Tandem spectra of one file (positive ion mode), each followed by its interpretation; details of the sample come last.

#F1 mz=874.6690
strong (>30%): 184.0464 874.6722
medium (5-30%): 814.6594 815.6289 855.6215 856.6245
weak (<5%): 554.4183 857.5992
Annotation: Composition C52H93NO7P+; not identified further. A better scan would help confirm this. Eluted at 1357 s.

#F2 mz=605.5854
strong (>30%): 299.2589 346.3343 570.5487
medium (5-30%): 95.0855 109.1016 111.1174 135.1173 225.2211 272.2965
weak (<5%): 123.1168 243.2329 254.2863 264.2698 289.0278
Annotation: Likely inorganic or metal-containing ion. A better scan would help confirm this. Estimated probability 0.78. Eluted at 1359 s.

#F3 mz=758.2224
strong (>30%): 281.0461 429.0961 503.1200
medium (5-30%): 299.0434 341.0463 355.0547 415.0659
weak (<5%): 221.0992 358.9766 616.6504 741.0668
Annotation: Likely siloxane background ion. A better scan would help confirm this. Estimated probability 0.93. Eluted at 1363 s.

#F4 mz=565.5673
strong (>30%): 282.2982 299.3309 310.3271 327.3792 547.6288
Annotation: Composition C36H73N2O2+; not identified further. A better scan would help confirm this. Some main peaks are unassigned, so the spectrum may be mixed. Eluted at 1368 s.

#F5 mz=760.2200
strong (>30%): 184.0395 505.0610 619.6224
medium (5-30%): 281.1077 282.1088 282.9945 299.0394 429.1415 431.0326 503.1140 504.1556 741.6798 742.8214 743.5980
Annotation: Likely siloxane background ion. A better scan would help confirm this. Estimated probability 0.93. Eluted at 1373 s.

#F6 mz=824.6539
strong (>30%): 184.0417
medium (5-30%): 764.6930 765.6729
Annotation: Ion formula probably C48H91NO7P+. A better scan would help confirm this. Some main peaks are unassigned, so the spectrum may be mixed. Eluted at 1374 s.

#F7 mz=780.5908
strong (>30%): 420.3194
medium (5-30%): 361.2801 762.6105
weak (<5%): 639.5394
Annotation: Ion formula probably C45H83NO7P+. A better scan would help confirm this. Eluted at 1382 s.

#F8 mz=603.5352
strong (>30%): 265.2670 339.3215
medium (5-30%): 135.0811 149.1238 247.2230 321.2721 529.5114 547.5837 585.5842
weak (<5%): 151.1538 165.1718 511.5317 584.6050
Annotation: Ion formula probably C39H71O4+. A better scan would help confirm this. Eluted at 1402 s.

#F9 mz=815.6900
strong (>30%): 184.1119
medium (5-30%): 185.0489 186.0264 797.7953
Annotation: Tentatively the lipid SM 42:2;O2 (C47H93N2O6P, [M+H]+). What was isolated is the M+2 isotope of that ion. Estimated probability 0.57. Eluted at 1406 s.

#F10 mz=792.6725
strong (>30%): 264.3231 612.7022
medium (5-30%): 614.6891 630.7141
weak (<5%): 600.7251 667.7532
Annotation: Composition C48H90NO7+; not identified further. A better scan would help confirm this. Some main peaks are unassigned, so the spectrum may be mixed. Eluted at 1407 s.

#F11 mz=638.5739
strong (>30%): 283.2639 [C18H35O2+] 311.2951 [C20H39O2+]
Annotation: Ion formula probably C39H76NO5+. Estimated probability 0.69. Eluted at 1408 s.

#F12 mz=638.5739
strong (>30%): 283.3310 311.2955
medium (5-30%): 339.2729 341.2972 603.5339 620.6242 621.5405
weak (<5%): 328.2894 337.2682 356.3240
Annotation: Ion formula probably C39H76NO5+. Eluted at 1409 s.

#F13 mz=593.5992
strong (>30%): 310.3114 [C20H40NO+] 327.3380 [C20H43N2O+]
medium (5-30%): 309.3277 [C20H41N2+] 311.3149
Annotation: [M+H]+ of C38H76N2O2; probably CCCCCCCCCCCCCCCCCC(=O)NCCNC(=O)CCCCCCCCCCCCCCCCC or a near isomer. Estimated probability 0.75. Eluted at 1433 s.
Candidates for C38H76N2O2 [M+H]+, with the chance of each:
CCCCCCCCCCCCCCCCCC(=O)NCCNC(=O)CCCCCCCCCCCCCCCCC 0.75
not listed 0.25

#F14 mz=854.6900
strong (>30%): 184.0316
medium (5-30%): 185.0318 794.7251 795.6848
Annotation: Ion formula probably C50H95NO7P+. What was isolated is the M+2 isotope of that ion. Estimated probability 0.52. Eluted at 1436 s.

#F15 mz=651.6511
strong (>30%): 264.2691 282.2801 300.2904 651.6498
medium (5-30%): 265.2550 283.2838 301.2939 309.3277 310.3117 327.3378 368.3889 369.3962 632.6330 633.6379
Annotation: Likely inorganic or metal-containing ion. A better scan would help confirm this. Estimated probability 0.78. Eluted at 1436 s.

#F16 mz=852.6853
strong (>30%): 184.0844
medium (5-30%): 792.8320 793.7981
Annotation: Ion formula probably C50H95NO7P+. A better scan would help confirm this. Eluted at 1441 s.

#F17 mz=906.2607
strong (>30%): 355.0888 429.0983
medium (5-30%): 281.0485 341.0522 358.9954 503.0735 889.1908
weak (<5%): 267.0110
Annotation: Likely siloxane background ion. A better scan would help confirm this. Estimated probability 0.93. Eluted at 1447 s.

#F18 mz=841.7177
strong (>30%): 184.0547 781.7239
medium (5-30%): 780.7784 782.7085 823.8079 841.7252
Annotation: Composition C49H98N2O6P+; not identified further. A better scan would help confirm this. Some main peaks are unassigned, so the spectrum may be mixed. Eluted at 1459 s.

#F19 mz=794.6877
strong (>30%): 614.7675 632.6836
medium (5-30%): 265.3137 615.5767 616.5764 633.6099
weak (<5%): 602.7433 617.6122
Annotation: Composition C48H92NO7+; not identified further. A better scan would help confirm this. Some main peaks are unassigned, so the spectrum may be mixed. Eluted at 1463 s.

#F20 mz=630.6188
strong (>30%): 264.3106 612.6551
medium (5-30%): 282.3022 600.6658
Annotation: Composition C42H80NO2+; not identified further. A better scan would help confirm this. Some main peaks are unassigned, so the spectrum may be mixed. Eluted at 1465 s.

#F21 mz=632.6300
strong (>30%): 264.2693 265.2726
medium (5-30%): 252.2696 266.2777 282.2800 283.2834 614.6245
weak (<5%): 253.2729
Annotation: Likely inorganic or metal-containing ion. A better scan would help confirm this. Estimated probability 0.77. Eluted at 1465 s.

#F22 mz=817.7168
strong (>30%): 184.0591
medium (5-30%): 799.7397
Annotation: Ion formula probably C47H98N2O6P+. A better scan would help confirm this. Eluted at 1472 s.

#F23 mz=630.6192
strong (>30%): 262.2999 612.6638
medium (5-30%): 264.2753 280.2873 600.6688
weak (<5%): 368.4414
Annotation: Composition C42H80NO2+; not identified further. A better scan would help confirm this. Some main peaks are unassigned, so the spectrum may be mixed. Eluted at 1475 s.

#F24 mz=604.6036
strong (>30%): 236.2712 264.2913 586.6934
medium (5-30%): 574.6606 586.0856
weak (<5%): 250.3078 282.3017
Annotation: Ion formula probably C40H78NO2+. A better scan would help confirm this. Some main peaks are unassigned, so the spectrum may be mixed. Eluted at 1476 s.

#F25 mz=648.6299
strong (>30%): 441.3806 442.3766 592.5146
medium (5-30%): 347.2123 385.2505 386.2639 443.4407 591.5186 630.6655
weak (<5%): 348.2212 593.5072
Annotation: Ion formula probably C42H82NO3+. A better scan would help confirm this. Eluted at 1476 s.

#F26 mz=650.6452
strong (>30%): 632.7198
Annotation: Ion formula probably C42H84NO3+. Some main peaks are unassigned, so the spectrum may be mixed. Eluted at 1482 s.

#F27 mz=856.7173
strong (>30%): 184.0367 [C4H11NO5P+]
medium (5-30%): 599.4886 796.6777 797.6245 838.7716
weak (<5%): 837.7392
Annotation: Ion C50H99NO7P+, likely [M+H]+ of C50H98NO7P; structure open. A better scan would help confirm this. Estimated probability 0.75. Eluted at 1483 s.

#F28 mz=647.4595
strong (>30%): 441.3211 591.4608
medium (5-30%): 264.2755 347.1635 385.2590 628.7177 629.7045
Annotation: Composition C42H64O3P+; not identified further. A better scan would help confirm this. Eluted at 1489 s.

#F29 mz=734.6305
strong (>30%): 439.4012 517.4503 [C33H59NO3+•] 699.6195 [C45H81NO4+•] 717.6085
medium (5-30%): 261.2249 435.4062 437.3843 489.4070 545.4957 [C36H65O3+ (C9H19NO3 lost)] 573.5404 [C42H69+ (C3H15NO6 lost)] 601.5507
weak (<5%): 461.3390 547.4906
Annotation: Ion formula probably C45H84NO6+. A better scan would help confirm this. Estimated probability 0.79. Eluted at 1490 s.

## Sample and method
Instrument: LTQ Velos ETD
Run type: pooled QC
Method: LC-MS/MS lipidomics, positive mode
Project: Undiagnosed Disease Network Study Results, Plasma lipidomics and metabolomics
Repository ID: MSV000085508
